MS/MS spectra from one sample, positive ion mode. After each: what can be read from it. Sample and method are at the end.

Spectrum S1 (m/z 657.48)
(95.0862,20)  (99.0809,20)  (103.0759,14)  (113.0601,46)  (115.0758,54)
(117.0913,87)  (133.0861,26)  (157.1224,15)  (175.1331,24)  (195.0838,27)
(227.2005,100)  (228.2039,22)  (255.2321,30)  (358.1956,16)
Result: Low-mass fragments fit 117.0913 C6H13O2+, 115.0758 C6H11O2+, 113.0601 C6H9O2+, 103.0759 C5H11O2+, 99.0809 C6H11O+, 95.0862 C7H11+. No confident formula. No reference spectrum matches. It comes off at 33.1 min.

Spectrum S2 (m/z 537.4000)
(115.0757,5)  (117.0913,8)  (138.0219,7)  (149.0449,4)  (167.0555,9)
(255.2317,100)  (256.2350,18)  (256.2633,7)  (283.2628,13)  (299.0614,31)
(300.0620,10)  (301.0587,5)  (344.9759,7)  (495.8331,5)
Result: Low-mass fragments fit 117.0913 C6H13O2+, 115.0757 C6H11O2+. No confident formula. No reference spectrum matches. It comes off at 33.1 min.

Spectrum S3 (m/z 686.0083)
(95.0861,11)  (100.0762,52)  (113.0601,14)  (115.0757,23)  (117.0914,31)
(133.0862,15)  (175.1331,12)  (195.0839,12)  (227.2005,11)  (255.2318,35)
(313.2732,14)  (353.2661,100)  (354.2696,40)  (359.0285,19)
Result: Low-mass fragments fit 117.0914 C6H13O2+, 115.0757 C6H11O2+, 113.0601 C6H9O2+, 100.0762 C5H10NO+, 95.0861 C7H11+. No confident formula. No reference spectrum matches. It comes off at 33.0 min.

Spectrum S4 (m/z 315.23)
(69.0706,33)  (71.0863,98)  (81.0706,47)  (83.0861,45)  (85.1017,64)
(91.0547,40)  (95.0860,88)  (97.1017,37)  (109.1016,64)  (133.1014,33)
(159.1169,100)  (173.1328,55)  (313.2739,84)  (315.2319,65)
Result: Low-mass fragments fit 109.1016 C8H13+, 97.1017 C7H13+, 95.0860 C7H11+, 91.0547 C7H7+, 85.1017 C6H13+, 83.0861 C6H11+, 81.0706 C6H9+, 71.0863 C5H11+, 69.0706 C5H9+. Often a marker: 91.0547 (benzyl or tropylium); isomers are possible. No confident formula. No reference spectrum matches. It comes off at 33.1 min.

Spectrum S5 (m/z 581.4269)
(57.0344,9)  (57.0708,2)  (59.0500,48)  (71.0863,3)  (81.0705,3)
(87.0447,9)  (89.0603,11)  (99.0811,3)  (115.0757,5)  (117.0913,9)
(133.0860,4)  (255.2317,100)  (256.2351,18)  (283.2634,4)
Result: Low-mass fragments fit 117.0913 C6H13O2+, 115.0757 C6H11O2+, 89.0603 C4H9O2+, 87.0447 C4H7O2+, 59.0500 C3H7O+. No confident formula. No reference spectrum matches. It comes off at 33.1 min.

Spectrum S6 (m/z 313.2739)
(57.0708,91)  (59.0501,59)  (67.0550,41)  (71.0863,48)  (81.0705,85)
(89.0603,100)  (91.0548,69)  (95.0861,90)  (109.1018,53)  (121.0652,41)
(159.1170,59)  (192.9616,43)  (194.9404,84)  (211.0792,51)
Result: Low-mass fragments fit 109.1018 C8H13+, 95.0861 C7H11+, 91.0548 C7H7+, 89.0603 C4H9O2+, 81.0705 C6H9+, 71.0863 C5H11+, 67.0550 C5H7+. Often a marker: 91.0548 (benzyl or tropylium), 89.0603 (polyethylene glycol unit); isomers are possible. No confident formula. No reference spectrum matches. It comes off at 33.1 min.

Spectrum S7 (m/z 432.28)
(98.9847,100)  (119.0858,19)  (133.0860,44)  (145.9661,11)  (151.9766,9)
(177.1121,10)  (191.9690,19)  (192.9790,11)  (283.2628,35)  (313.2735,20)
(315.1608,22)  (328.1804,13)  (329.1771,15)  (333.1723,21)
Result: Low-mass fragments fit 119.0858 C9H11+. No confident formula. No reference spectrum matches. It comes off at 33.1 min.

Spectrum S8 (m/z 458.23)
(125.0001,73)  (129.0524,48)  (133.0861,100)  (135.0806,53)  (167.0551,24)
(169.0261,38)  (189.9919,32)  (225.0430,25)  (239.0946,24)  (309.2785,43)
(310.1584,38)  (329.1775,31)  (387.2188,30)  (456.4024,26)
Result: No confident formula. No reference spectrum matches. It comes off at 33.1 min.

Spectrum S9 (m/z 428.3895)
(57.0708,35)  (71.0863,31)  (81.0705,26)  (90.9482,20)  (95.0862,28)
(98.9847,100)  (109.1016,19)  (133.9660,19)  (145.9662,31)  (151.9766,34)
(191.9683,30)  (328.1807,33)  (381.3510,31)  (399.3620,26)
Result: Low-mass fragments fit 109.1016 C8H13+, 95.0862 C7H11+, 81.0705 C6H9+, 71.0863 C5H11+. No confident formula. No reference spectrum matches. It comes off at 33.1 min.

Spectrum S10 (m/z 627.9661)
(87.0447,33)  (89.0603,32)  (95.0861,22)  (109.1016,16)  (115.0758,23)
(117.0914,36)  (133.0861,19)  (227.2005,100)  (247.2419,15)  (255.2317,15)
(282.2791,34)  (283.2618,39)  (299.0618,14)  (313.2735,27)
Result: Low-mass fragments fit 117.0914 C6H13O2+, 115.0758 C6H11O2+, 109.1016 C8H13+, 95.0861 C7H11+, 89.0603 C4H9O2+, 87.0447 C4H7O2+. Often a marker: 89.0603 (polyethylene glycol unit); isomers are possible. No confident formula. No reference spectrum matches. It comes off at 33.1 min.

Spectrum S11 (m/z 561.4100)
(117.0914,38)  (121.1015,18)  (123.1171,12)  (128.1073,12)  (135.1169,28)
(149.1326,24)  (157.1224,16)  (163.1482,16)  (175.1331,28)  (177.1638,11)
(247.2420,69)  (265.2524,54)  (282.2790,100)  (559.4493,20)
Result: Low-mass fragments fit 135.1169 C10H15+, 128.1073 C7H14NO+, 123.1171 C9H15+, 121.1015 C9H13+, 117.0914 C6H13O2+. No confident formula. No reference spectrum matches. It comes off at 33.0 min.

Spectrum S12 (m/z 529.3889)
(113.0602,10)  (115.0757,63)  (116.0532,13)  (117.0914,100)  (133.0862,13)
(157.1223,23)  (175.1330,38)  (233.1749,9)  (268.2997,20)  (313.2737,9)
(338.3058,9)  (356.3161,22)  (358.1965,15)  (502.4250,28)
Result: Low-mass fragments fit 117.0914 C6H13O2+, 115.0757 C6H11O2+, 113.0602 C6H9O2+. No confident formula. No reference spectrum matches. It comes off at 33.0 min.

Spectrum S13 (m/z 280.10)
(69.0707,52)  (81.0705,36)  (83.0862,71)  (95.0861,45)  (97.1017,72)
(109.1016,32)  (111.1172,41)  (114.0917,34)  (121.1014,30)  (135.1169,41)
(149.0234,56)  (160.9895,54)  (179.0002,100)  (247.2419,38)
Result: Low-mass fragments fit 121.1014 C9H13+, 114.0917 C6H12NO+, 111.1172 C8H15+, 109.1016 C8H13+, 97.1017 C7H13+, 95.0861 C7H11+, 83.0862 C6H11+, 81.0705 C6H9+, 69.0707 C5H9+. No confident formula. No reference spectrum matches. It comes off at 33.1 min.

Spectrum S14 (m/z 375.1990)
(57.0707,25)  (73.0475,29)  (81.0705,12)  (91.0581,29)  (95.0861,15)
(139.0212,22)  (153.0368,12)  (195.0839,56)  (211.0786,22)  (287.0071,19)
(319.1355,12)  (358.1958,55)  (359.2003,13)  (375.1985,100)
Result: Low-mass fragments fit 95.0861 C7H11+, 81.0705 C6H9+. No confident formula. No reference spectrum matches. It comes off at 33.0 min.

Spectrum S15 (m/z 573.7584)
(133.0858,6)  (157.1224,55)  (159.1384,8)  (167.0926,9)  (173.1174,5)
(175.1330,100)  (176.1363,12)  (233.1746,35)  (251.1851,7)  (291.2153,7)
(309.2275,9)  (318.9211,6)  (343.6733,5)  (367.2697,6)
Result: Low-mass fragments fit 167.0926 C6H15O5+, 159.1384 C9H19O2+. No confident formula. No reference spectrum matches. It comes off at 33.0 min.

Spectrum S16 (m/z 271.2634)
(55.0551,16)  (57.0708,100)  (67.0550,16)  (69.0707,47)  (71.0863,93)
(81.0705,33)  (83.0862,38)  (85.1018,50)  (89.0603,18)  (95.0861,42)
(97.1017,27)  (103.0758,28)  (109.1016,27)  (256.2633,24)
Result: Low-mass fragments fit 103.0758 C5H11O2+, 97.1017 C7H13+, 89.0603 C4H9O2+, 85.1018 C6H13+, 83.0862 C6H11+, 71.0863 C5H11+, 69.0707 C5H9+, 67.0550 C5H7+. Often a marker: 89.0603 (polyethylene glycol unit); isomers are possible. No confident formula. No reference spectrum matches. It comes off at 33.1 min.

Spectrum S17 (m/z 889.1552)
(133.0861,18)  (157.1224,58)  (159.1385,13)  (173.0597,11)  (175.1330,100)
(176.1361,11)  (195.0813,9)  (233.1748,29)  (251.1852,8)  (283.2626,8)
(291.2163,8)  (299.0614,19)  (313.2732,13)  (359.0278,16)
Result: Low-mass fragments fit 159.1385 C9H19O2+. No confident formula. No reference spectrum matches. It comes off at 33.1 min.

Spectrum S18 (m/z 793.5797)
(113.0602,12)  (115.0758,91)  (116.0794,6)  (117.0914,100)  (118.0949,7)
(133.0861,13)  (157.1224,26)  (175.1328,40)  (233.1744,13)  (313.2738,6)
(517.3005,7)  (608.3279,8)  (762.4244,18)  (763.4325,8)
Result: Low-mass fragments fit 117.0914 C6H13O2+, 115.0758 C6H11O2+, 113.0602 C6H9O2+. No confident formula. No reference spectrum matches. It comes off at 33.1 min.

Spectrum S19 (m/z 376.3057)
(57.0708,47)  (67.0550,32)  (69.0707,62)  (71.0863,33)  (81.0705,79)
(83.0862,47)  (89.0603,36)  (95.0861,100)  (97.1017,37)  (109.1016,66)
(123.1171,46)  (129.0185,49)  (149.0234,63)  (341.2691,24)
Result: Low-mass fragments fit 123.1171 C9H15+, 109.1016 C8H13+, 97.1017 C7H13+, 95.0861 C7H11+, 89.0603 C4H9O2+, 83.0862 C6H11+, 81.0705 C6H9+, 71.0863 C5H11+, 69.0707 C5H9+, 67.0550 C5H7+. Often a marker: 89.0603 (polyethylene glycol unit); isomers are possible. No confident formula. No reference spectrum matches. It comes off at 33.1 min.

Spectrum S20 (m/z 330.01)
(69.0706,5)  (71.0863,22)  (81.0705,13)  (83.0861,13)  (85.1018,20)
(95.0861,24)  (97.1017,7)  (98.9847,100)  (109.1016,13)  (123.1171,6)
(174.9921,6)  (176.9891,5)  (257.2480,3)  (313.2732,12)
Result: Low-mass fragments fit 123.1171 C9H15+, 109.1016 C8H13+, 97.1017 C7H13+, 95.0861 C7H11+, 85.1018 C6H13+, 83.0861 C6H11+, 81.0705 C6H9+, 71.0863 C5H11+, 69.0706 C5H9+. No confident formula. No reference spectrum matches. It comes off at 33.1 min.

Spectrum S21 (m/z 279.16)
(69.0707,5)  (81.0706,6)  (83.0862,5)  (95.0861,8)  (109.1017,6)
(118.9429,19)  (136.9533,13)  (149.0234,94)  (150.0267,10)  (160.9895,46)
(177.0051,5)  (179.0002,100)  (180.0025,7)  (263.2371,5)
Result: Low-mass fragments fit 109.1017 C8H13+, 95.0861 C7H11+, 81.0706 C6H9+. No confident formula. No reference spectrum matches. It comes off at 33.1 min.

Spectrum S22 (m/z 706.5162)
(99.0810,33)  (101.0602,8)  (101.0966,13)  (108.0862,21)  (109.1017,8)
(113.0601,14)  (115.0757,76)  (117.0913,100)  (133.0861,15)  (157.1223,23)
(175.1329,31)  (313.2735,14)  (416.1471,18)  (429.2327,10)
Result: Low-mass fragments fit 117.0913 C6H13O2+, 115.0757 C6H11O2+, 113.0601 C6H9O2+, 109.1017 C8H13+, 101.0966 C6H13O+, 101.0602 C5H9O2+, 99.0810 C6H11O+. No confident formula. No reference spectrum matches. It comes off at 33.0 min.

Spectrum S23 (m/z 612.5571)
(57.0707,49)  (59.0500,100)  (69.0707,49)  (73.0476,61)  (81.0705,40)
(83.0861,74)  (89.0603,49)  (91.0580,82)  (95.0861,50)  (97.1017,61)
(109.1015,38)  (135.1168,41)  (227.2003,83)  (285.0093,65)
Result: Low-mass fragments fit 109.1015 C8H13+, 97.1017 C7H13+, 95.0861 C7H11+, 89.0603 C4H9O2+, 83.0861 C6H11+, 81.0705 C6H9+, 69.0707 C5H9+, 59.0500 C3H7O+. Often a marker: 89.0603 (polyethylene glycol unit); isomers are possible. No confident formula. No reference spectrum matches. It comes off at 32.9 min.

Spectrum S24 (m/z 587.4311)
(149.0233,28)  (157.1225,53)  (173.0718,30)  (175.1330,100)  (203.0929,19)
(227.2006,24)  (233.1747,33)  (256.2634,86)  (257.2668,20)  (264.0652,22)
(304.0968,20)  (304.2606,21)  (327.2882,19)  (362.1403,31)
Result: No confident formula. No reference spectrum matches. It comes off at 33.0 min.

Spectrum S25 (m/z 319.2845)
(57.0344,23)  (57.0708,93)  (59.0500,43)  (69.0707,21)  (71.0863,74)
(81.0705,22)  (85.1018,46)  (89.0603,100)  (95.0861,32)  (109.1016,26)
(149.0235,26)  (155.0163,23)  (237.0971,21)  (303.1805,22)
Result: Low-mass fragments fit 109.1016 C8H13+, 95.0861 C7H11+, 89.0603 C4H9O2+, 85.1018 C6H13+, 81.0705 C6H9+, 71.0863 C5H11+, 69.0707 C5H9+. Often a marker: 89.0603 (polyethylene glycol unit); isomers are possible. No confident formula. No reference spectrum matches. It comes off at 33.0 min.

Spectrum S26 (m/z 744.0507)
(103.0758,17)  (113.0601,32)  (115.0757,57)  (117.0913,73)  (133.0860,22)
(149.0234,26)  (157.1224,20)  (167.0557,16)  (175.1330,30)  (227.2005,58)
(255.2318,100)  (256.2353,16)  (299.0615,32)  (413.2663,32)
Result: Low-mass fragments fit 117.0913 C6H13O2+, 115.0757 C6H11O2+, 113.0601 C6H9O2+, 103.0758 C5H11O2+. No confident formula. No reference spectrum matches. It comes off at 33.1 min.

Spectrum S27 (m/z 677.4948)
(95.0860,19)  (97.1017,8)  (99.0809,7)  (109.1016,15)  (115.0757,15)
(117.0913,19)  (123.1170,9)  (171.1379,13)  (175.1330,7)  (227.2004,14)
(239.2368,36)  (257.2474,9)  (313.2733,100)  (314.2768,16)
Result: Low-mass fragments fit 123.1170 C9H15+, 117.0913 C6H13O2+, 115.0757 C6H11O2+, 109.1016 C8H13+, 99.0809 C6H11O+, 97.1017 C7H13+, 95.0860 C7H11+. No confident formula. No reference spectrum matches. It comes off at 33.0 min.

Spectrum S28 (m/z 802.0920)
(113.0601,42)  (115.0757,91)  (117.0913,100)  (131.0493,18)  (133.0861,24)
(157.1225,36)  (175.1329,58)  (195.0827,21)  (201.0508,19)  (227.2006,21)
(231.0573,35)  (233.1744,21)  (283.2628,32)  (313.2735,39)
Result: Low-mass fragments fit 117.0913 C6H13O2+, 115.0757 C6H11O2+, 113.0601 C6H9O2+. No confident formula. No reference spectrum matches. It comes off at 33.0 min.

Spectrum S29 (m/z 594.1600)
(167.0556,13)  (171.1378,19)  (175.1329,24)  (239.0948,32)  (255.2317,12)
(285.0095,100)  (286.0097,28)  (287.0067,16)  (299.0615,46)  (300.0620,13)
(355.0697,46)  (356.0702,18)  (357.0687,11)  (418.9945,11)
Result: Likely siloxane background ion. Estimated probability 0.95. It comes off at 33.0 min.

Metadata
Source: Theonella swinhoei
Mass spectrometer: Q Exactive
Material: whole sponge
Strain: yellow chemotype
Title: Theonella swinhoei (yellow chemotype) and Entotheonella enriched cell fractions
